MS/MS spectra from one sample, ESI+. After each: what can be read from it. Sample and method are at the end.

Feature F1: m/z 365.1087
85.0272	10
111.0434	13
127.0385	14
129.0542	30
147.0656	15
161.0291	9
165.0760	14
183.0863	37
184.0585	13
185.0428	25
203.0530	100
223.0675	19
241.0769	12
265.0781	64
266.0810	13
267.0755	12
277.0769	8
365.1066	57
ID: Precursor loses C6H10O5 to 203.0530, C6H12O6 to 185.0428. Formula: undetermined. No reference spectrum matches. RT 16 s.

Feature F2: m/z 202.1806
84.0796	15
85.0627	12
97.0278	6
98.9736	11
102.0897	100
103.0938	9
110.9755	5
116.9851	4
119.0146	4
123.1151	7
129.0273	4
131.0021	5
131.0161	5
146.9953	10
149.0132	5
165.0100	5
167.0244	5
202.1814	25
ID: Low-mass fragments fit 84.0796 C5H10N+. Candidate ion formulas, none certain: C11H24NO2+, score 0.25. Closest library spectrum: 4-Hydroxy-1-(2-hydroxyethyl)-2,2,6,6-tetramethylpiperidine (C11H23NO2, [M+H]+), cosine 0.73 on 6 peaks; too weak to name it. RT 21 s.

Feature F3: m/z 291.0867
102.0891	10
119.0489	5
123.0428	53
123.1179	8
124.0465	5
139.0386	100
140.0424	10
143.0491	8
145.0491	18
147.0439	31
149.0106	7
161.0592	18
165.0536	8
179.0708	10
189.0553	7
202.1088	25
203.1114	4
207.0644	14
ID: Likely epicatechin, Oc1cc(O)c2c(c1)OC(c1ccc(O)c(O)c1)C(O)C2 or a close isomer (C15H14O6, [M+H]+). Class: Flavonoids. Confidence 0.81. RT 159 s.
Candidates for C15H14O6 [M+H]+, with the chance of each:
0.40 epicatechin, Oc1cc(O)c2c(c1)OC(c1ccc(O)c(O)c1)C(O)C2
0.60 something else
Annotated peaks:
m/z 207.0644 C11H11O4+ (loss of C4H4O2)
m/z 189.0553 C11H9O3+
m/z 179.0708 C10H11O3+
m/z 165.0536 C9H9O3+
m/z 161.0592 C10H9O2+
m/z 147.0439 C9H7O2+
m/z 145.0491 C6H9O4+
m/z 143.0491 C10H7O+
m/z 139.0386 C7H7O3+
m/z 123.0428 C7H7O2+
m/z 119.0489 C8H7O+

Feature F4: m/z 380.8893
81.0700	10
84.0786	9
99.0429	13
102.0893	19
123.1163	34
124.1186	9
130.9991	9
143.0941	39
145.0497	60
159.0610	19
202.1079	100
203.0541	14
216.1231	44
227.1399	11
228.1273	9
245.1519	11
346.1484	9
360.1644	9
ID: Low-mass fragments fit 123.1163 C9H15+, 81.0700 C6H9+. Formula: undetermined. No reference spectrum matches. RT 227 s.

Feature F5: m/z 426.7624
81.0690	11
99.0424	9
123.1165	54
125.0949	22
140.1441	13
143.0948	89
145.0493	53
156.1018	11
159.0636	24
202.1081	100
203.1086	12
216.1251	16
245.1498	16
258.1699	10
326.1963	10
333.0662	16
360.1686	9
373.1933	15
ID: Low-mass fragments fit 156.1018 C8H14NO2+, 123.1165 C9H15+, 81.0690 C6H9+. Formula: undetermined. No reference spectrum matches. RT 231 s.

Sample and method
Acquired on: maXis
Study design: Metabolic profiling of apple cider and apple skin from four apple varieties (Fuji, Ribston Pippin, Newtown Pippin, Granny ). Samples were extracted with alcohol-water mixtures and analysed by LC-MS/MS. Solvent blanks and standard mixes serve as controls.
Run type: blank
Method: maXis Impact HD, C18, positive
